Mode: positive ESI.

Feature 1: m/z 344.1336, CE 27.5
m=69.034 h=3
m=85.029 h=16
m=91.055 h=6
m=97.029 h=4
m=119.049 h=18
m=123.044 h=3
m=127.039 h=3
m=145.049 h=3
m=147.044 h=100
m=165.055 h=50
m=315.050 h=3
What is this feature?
[M+NH4]+ of C15H18O8; a weak lead is Coumaroyl Hexoside, O=C(C=Cc1ccc(O)cc1)OC1OC(CO)C(O)C(O)C1O or something close to it. Likely class: Cinnamic acids and derivatives. Estimated probability 0.55.
Chance of each structure for C15H18O8 [M+NH4]+: Coumaroyl Hexoside, O=C(C=Cc1ccc(O)cc1)OC1OC(CO)C(O)C(O)C1O, p=0.55 | O=C(C=Cc1ccccc1O)OC1OC(CO)C(O)C(O)C1O, p=0.05 | O=C(C=Cc1ccc(O)cc1)OCC1OC(O)C(O)C(O)C1O, p=0.04 | O=C(O)C=Cc1ccc(OC2OC(CO)C(O)C(O)C2O)cc1, p=0.04 | something else, p=0.32
Peak assignments: 85.029 C4H5O2+ | 91.055 C7H7+ | 119.049 C8H7O+ | 147.044 C9H7O2+ | 165.055 C9H9O3+

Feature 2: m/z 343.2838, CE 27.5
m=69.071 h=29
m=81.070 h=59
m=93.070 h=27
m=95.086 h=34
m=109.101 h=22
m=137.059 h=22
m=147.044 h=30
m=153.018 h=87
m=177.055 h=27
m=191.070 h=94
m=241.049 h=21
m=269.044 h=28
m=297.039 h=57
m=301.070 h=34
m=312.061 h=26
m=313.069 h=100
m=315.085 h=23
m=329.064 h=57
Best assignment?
Best ion formula, uncertain: C20H39O4+.

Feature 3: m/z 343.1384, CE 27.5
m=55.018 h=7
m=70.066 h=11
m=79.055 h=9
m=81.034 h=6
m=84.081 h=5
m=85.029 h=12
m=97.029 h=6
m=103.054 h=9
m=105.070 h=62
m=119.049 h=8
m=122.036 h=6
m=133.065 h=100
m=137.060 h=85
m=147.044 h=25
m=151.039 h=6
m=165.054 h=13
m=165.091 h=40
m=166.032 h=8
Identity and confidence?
Fragments with one fitting formula: 105.070 C8H9+, 103.054 C8H7+, 97.029 C5H5O2+, 85.029 C4H5O2+, 84.081 C5H10N+, 81.034 C5H5O+, 79.055 C6H7+.

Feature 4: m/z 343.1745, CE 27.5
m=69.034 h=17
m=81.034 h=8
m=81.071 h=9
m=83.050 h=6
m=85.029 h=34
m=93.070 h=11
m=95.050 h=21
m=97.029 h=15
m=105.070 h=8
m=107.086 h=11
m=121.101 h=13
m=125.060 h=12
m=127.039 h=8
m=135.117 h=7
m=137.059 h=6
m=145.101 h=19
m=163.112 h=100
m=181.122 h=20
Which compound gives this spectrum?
C17H27O7+; most likely C17H26O7 as [M+H]+. No structure assigned. Estimated probability 0.75.
Chance of each structure for C17H26O7 [M+H]+: Jasmolone glucoside, CCC=CCC1=C(C)C(OC2OC(CO)C(O)C(O)C2O)CC1=O, p=0.13 | something else, p=0.87
Peak assignments: 69.034 C4H5O+ | 81.034 C5H5O+ | 81.071 C6H9+ | 83.050 C5H7O+ | 85.029 C4H5O2+ | 93.070 C7H9+ | 95.050 C6H7O+ | 97.029 C5H5O2+ | 105.070 C8H9+ | 107.086 C8H11+ | 121.101 C9H13+ | 125.060 C7H9O2+ | 127.039 C6H7O3+ | 135.117 C10H15+ | 137.059 C8H9O2+ | 145.101 C11H13+ | 163.112 C11H15O+ | 181.122 C11H17O2+

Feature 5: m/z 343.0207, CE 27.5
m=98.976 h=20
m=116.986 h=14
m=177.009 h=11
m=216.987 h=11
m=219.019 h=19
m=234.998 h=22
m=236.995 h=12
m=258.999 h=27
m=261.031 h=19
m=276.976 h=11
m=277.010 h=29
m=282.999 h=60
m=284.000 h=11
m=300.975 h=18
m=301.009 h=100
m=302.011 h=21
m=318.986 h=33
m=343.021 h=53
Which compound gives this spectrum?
Reads as metal adduct ion. Estimated probability 0.54.

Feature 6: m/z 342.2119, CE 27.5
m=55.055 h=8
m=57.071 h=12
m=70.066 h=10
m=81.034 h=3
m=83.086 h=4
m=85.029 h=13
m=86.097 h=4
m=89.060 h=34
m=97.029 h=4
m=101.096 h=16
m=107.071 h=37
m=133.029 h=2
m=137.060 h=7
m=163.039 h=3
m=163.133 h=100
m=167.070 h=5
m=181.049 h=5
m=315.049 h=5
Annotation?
[M+NH4]+ of C14H28O8; probably CCCCOCCOCCOC1OC(CO)C(O)C(O)C1O or a near isomer. Likely class: Organooxygen compounds. Estimated probability 0.72.
Chance of each structure for C14H28O8 [M+NH4]+: CCCCOCCOCCOC1OC(CO)C(O)C(O)C1O, p=0.72 | something else, p=0.28
Peak assignments: 55.055 C4H7+ | 57.071 C4H9+ | 83.086 C6H11+ | 85.029 C4H5O2+ | 89.060 C4H9O2+ | 97.029 C5H5O2+ | 101.096 C6H13O+ | 107.071 C4H11O3+ | 137.060 C8H9O2+ | 163.133 C8H19O3+ | 167.070 C9H11O3+ | 181.049 C9H9O4+

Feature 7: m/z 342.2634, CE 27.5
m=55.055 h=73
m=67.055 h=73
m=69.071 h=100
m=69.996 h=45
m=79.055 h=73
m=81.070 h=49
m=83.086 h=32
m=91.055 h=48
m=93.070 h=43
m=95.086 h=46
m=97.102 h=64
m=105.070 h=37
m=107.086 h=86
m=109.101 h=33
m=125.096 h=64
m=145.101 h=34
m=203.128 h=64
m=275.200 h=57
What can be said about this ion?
C19H36NO4+; most likely C19H32O4 as [M+NH4]+. No structure assigned. Estimated probability 0.86.
Peak assignments: 55.055 C4H7+ | 67.055 C5H7+ | 69.071 C5H9+ | 79.055 C6H7+ | 81.070 C6H9+ | 83.086 C6H11+ | 91.055 C7H7+ | 93.070 C7H9+ | 95.086 C7H11+ | 97.102 C7H13+ | 105.070 C8H9+ | 107.086 C8H11+ | 109.101 C8H13+ | 125.096 C8H13O+ | 145.101 C11H13+ | 203.128 C10H19O4+ | 275.200 C18H27O2+ loss of CH9NO2

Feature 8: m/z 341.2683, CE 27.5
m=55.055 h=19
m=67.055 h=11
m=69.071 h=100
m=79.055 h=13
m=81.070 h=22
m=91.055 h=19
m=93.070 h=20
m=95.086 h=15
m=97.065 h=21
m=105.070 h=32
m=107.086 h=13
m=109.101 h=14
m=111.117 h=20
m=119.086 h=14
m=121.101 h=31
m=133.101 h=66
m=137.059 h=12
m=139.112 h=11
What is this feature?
C20H37O4+; most likely C20H36O4 as [M+H]+. No structure assigned. Estimated probability 0.85.
Peak assignments: 55.055 C4H7+ | 67.055 C5H7+ | 69.071 C5H9+ | 79.055 C6H7+ | 81.070 C6H9+ | 91.055 C7H7+ | 93.070 C7H9+ | 95.086 C7H11+ | 97.065 C6H9O+ | 105.070 C8H9+ | 107.086 C8H11+ | 109.101 C8H13+ | 111.117 C8H15+ | 119.086 C9H11+ | 121.101 C9H13+ | 133.101 C10H13+ | 137.059 C8H9O2+ | 139.112 C9H15O+

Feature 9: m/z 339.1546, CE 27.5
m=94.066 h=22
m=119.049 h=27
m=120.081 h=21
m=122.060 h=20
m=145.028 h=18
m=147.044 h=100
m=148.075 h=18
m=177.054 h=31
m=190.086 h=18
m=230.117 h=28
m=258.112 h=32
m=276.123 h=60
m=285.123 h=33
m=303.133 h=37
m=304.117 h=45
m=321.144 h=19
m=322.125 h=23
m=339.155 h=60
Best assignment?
C16H23N2O6+; most likely C16H22N2O6 as [M+H]+. No structure assigned. Estimated probability 0.75.
Peak assignments: 94.066 C6H8N+ | 119.049 C8H7O+ | 120.081 C8H10N+ | 122.060 C7H8NO+ | 145.028 C9H5O2+ | 147.044 C9H7O2+ | 148.075 C9H10NO+ | 177.054 C10H9O3+ | 190.086 C11H12NO2+ | 230.117 C14H16NO2+ | 258.112 C15H16NO3+ loss of CH7NO3 | 276.123 C15H18NO4+ loss of CH5NO2 | 285.123 C16H17N2O3+ loss of 3 H2O | 303.133 C16H19N2O4+ loss of 2 H2O | 321.144 C16H21N2O5+ loss of H2O | 339.155 precursor

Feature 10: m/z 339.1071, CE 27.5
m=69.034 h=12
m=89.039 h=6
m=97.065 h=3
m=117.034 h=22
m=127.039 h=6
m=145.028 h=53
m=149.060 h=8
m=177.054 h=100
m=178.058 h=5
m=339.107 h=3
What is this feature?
[M+H-H2O]+ of C16H20O9; a weak lead is HY-N2723, COc1cc(C=CC(=O)OCC2OC(O)C(O)C(O)C2O)ccc1O or something close to it. Likely class: Cinnamic acids and derivatives. Estimated probability 0.51.
Chance of each structure for C16H20O9 [M+H-H2O]+: HY-N2723, COc1cc(C=CC(=O)OCC2OC(O)C(O)C(O)C2O)ccc1O, p=0.19 | Feruloyl Hexoside, COc1cc(C=CC(=O)OC2OC(CO)C(O)C(O)C2O)ccc1O, p=0.14 | something else, p=0.67
Peak assignments: 69.034 C4H5O+ | 89.039 C7H5+ | 117.034 C8H5O+ | 127.039 C6H7O3+ | 145.028 C9H5O2+ | 149.060 C9H9O2+ | 177.054 C10H9O3+ | 339.107 precursor

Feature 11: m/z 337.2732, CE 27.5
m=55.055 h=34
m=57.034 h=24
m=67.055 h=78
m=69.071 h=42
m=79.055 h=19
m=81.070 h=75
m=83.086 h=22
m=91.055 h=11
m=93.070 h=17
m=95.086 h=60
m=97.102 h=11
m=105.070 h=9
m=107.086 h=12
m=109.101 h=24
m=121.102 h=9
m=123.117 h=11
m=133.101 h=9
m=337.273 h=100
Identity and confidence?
Probably MG 18:2, C21H38O4, as [M+H-H2O]+. Estimated probability 0.70.
Peak assignments: 55.055 C4H7+ | 57.034 C3H5O+ | 67.055 C5H7+ | 69.071 C5H9+ | 79.055 C6H7+ | 81.070 C6H9+ | 83.086 C6H11+ | 91.055 C7H7+ | 93.070 C7H9+ | 95.086 C7H11+ | 97.102 C7H13+ | 105.070 C8H9+ | 107.086 C8H11+ | 109.101 C8H13+ | 121.102 C9H13+ | 123.117 C9H15+ | 133.101 C10H13+ | 337.273 precursor

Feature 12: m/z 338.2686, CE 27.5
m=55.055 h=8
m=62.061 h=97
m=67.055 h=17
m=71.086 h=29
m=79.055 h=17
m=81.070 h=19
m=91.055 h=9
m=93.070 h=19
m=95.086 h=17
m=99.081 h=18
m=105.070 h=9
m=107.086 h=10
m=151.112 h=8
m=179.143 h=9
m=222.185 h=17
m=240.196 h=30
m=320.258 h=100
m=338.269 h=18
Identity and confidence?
Probably NAE 18:3;O, C20H35NO3, as [M+H]+. Estimated probability 0.81.
Peak assignments: 55.055 C4H7+ | 62.061 C2H8NO+ | 67.055 C5H7+ | 71.086 C5H11+ | 79.055 C6H7+ | 81.070 C6H9+ | 91.055 C7H7+ | 93.070 C7H9+ | 95.086 C7H11+ | 99.081 C6H11O+ | 105.070 C8H9+ | 107.086 C8H11+ | 151.112 C10H15O+ | 179.143 C12H19O+ | 222.185 C14H24NO+ | 240.196 C14H26NO2+ loss of C6H10O | 320.258 C20H34NO2+ loss of H2O | 338.269 precursor

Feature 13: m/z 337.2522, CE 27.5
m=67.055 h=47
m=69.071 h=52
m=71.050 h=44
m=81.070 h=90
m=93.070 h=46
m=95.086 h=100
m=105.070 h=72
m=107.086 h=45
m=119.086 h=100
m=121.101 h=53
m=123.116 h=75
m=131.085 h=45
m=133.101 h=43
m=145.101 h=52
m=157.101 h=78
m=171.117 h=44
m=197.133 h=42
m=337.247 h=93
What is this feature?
Fragments with one fitting formula: 171.117 C13H15+, 157.101 C12H13+, 145.101 C11H13+, 133.101 C10H13+, 131.085 C10H11+, 123.116 C9H15+, 121.101 C9H13+, 119.086 C9H11+, 107.086 C8H11+, 105.070 C8H9+, 95.086 C7H11+, 93.070 C7H9+.

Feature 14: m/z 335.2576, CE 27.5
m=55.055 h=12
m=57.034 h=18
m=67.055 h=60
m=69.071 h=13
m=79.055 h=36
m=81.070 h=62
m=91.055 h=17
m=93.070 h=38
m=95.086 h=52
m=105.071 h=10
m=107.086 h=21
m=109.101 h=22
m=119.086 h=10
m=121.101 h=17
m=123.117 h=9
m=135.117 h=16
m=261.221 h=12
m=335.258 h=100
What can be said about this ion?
A weak lead: MG 18:3, C21H36O4, [M+H-H2O]+. Estimated probability 0.60.
Peak assignments: 55.055 C4H7+ | 57.034 C3H5O+ | 67.055 C5H7+ | 69.071 C5H9+ | 79.055 C6H7+ | 81.070 C6H9+ | 91.055 C7H7+ | 93.070 C7H9+ | 95.086 C7H11+ | 105.071 C8H9+ | 107.086 C8H11+ | 109.101 C8H13+ | 119.086 C9H11+ | 121.101 C9H13+ | 123.117 C9H15+ | 135.117 C10H15+ | 261.221 C18H29O+ loss of C3H6O2 | 335.258 precursor

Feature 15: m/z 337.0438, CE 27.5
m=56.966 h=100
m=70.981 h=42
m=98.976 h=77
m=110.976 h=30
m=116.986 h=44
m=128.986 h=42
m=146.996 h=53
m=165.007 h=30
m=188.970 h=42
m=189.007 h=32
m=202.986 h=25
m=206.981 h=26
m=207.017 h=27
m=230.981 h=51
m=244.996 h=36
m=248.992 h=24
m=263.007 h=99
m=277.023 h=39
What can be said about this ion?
Likely calcium adduct ion: CaC10H17O10+. Estimated probability 0.92.

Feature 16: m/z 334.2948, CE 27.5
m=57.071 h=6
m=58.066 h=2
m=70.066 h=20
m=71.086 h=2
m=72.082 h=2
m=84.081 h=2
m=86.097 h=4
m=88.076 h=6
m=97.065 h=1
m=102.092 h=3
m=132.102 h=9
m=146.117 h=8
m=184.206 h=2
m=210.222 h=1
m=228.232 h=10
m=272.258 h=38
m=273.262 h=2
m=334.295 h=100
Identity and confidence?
[M+H]+ of C18H39NO4; a weak lead is 2-[2-[decyl-[2-(2-hydroxyethoxy)ethyl]amino]ethoxy]ethanol, CCCCCCCCCCN(CCOCCO)CCOCCO or something close to it. Estimated probability 0.62.
Chance of each structure for C18H39NO4 [M+H]+: 2-[2-[decyl-[2-(2-hydroxyethoxy)ethyl]amino]ethoxy]ethanol, CCCCCCCCCCN(CCOCCO)CCOCCO, p=0.62 | something else, p=0.38
Peak assignments: 57.071 C4H9+ | 58.066 C3H8N+ | 70.066 C4H8N+ | 71.086 C5H11+ | 72.082 C4H10N+ | 84.081 C5H10N+ | 86.097 C5H12N+ | 88.076 C4H10NO+ | 102.092 C5H12NO+ | 132.102 C6H14NO2+ | 146.117 C7H16NO2+ | 184.206 C12H26N+ | 228.232 C14H30NO+ | 272.258 C16H34NO2+ loss of C2H6O2 | 334.295 precursor

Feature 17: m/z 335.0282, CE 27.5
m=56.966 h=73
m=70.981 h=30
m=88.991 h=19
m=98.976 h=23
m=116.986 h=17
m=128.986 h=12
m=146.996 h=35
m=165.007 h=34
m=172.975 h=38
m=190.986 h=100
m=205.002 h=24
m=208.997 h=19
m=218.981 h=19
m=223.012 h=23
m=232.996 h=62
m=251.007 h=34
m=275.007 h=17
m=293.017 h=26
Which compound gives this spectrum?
Likely calcium adduct ion: CaC10H15O10+. Estimated probability 0.80.

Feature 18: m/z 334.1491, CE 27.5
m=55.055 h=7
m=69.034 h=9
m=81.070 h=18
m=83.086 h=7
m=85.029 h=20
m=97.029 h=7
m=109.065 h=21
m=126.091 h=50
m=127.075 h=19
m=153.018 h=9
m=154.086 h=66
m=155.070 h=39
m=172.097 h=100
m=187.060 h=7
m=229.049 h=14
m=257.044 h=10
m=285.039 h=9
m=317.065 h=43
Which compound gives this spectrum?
C14H24NO8+; most likely C14H23NO8 as [M+H]+. No structure assigned. Estimated probability 0.74.
Peak assignments: 55.055 C4H7+ | 69.034 C4H5O+ | 81.070 C6H9+ | 83.086 C6H11+ | 85.029 C4H5O2+ | 97.029 C5H5O2+ | 109.065 C7H9O+ | 126.091 C7H12NO+ | 127.075 C7H11O2+ | 153.018 C7H5O4+ | 154.086 C8H12NO2+ | 155.070 C8H11O3+ | 172.097 C8H14NO3+ | 187.060 C8H11O5+

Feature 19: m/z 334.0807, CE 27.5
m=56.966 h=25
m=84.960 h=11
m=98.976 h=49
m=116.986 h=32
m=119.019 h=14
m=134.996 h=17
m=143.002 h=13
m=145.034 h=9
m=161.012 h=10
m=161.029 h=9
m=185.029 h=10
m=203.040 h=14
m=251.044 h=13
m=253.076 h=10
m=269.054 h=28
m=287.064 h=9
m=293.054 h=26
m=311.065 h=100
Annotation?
Likely calcium adduct ion: CaC11H20NO8+. Estimated probability 0.66.

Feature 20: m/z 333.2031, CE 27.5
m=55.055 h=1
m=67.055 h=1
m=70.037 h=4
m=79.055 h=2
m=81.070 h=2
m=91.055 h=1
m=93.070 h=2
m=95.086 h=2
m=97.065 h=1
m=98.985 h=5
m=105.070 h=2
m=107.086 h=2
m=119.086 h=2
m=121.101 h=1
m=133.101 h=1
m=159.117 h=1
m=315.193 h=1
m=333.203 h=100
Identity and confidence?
C18H30NaO4+; most likely C18H30O4 as [M+Na]+. No structure assigned. Estimated probability 0.87.
Peak assignments: 55.055 C4H7+ | 67.055 C5H7+ | 79.055 C6H7+ | 81.070 C6H9+ | 91.055 C7H7+ | 93.070 C7H9+ | 95.086 C7H11+ | 97.065 C6H9O+ | 105.070 C8H9+ | 107.086 C8H11+ | 119.086 C9H11+ | 121.101 C9H13+ | 133.101 C10H13+ | 159.117 C12H15+ | 315.193 C18H28NaO3+ loss of H2O | 333.203 precursor

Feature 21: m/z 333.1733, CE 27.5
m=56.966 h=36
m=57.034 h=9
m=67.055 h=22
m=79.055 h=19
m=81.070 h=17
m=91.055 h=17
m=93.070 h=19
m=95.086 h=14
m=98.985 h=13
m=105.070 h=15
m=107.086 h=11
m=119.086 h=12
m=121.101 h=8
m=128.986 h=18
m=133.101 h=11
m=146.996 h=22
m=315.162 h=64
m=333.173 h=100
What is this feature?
Precursor loses H2O to 315.162. Fragments with one fitting formula: 133.101 C10H13+, 121.101 C9H13+, 119.086 C9H11+, 107.086 C8H11+, 105.070 C8H9+, 95.086 C7H11+, 93.070 C7H9+, 91.055 C7H7+.

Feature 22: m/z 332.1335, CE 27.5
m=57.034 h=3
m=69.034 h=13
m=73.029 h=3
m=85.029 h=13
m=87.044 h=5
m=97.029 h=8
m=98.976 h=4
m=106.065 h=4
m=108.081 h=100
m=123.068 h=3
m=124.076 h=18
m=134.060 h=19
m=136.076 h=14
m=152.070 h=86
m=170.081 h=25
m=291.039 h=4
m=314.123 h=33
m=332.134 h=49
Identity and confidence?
[M+H]+ of C14H21NO8; a weak lead is Pyridoxine + O-Hex, Cc1ncc(COC2OC(CO)C(O)C(O)C2O)c(CO)c1O or something close to it. Estimated probability 0.68.
Chance of each structure for C14H21NO8 [M+H]+: Pyridoxine + O-Hex, Cc1ncc(COC2OC(CO)C(O)C(O)C2O)c(CO)c1O, p=0.24 | Cc1ncc(COCC2OC(O)C(O)C(O)C2O)c(CO)c1O, p=0.06 | Cc1ncc(COC2(CO)OC(CO)C(O)C2O)c(CO)c1O, p=0.04 | something else, p=0.66
Peak assignments: 69.034 C4H5O+ | 85.029 C4H5O2+ | 87.044 C4H7O2+ | 97.029 C5H5O2+ | 106.065 C7H8N+ | 108.081 C7H10N+ | 124.076 C7H10NO+ | 134.060 C8H8NO+ | 136.076 C8H10NO+ | 152.070 C8H10NO2+ | 170.081 C8H12NO3+ | 314.123 C14H20NO7+ loss of H2O | 332.134 precursor

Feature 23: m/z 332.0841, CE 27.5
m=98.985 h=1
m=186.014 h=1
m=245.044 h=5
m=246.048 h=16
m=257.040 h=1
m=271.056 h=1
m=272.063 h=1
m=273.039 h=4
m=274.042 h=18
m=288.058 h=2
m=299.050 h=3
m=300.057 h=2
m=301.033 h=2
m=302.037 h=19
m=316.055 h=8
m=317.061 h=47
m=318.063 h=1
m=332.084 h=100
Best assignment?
Best ion formula, uncertain: C18H16ClFNO2+. Estimated probability 0.61.
Peak assignments: 246.048 C14H10ClFN+ loss of C4H6O2 | 274.042 C15H10ClFNO+ loss of C3H6O | 288.058 C16H12ClFNO+ loss of C2H4O | 302.037 C16H10ClFNO2+ loss of C2H6 | 317.061 C17H13ClFNO2+• | 332.084 precursor

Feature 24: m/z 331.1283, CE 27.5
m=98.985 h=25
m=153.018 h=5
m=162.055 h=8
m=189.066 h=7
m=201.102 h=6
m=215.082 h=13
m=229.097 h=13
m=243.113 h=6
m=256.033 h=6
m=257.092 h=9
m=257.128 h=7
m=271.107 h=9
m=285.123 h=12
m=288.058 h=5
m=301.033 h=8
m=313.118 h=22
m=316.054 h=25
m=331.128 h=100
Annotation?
Best ion formula, uncertain: C17H19N2O5+. Estimated probability 0.58.
Peak assignments: 153.018 C7H5O4+ | 162.055 C9H8NO2+ | 189.066 C10H9N2O2+ | 201.102 C12H13N2O+ | 215.082 C12H11N2O2+ | 229.097 C13H13N2O2+ | 243.113 C14H15N2O2+ loss of C3H4O3 | 257.092 C14H13N2O3+ loss of C3H6O2 | 257.128 C15H17N2O2+ loss of C2H2O3 | 271.107 C15H15N2O3+ loss of C2H4O2 | 285.123 C16H17N2O3+ loss of CH2O2 | 313.118 C17H17N2O4+ loss of H2O | 331.128 precursor

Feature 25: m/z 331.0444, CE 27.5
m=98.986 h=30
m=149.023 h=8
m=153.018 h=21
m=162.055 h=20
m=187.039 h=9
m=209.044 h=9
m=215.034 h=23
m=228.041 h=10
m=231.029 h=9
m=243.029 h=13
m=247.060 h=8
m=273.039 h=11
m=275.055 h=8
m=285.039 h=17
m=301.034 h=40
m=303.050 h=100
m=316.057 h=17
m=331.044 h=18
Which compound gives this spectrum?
C16H11O8+; most likely C16H10O8 as [M+H]+. No structure assigned. Estimated probability 0.82.
Peak assignments: 149.023 C8H5O3+ | 153.018 C7H5O4+ | 187.039 C11H7O3+ | 215.034 C12H7O4+ | 231.029 C12H7O5+ | 243.029 C13H7O5+ loss of C3H4O3 | 247.060 C13H11O5+ loss of C3O3 | 273.039 C14H9O6+ loss of C2H2O2 | 275.055 C14H11O6+ loss of C2O2 | 285.039 C15H9O6+ loss of CH2O2 | 301.034 C15H9O7+ loss of CH2O | 303.050 C15H11O7+ loss of CO | 331.044 precursor
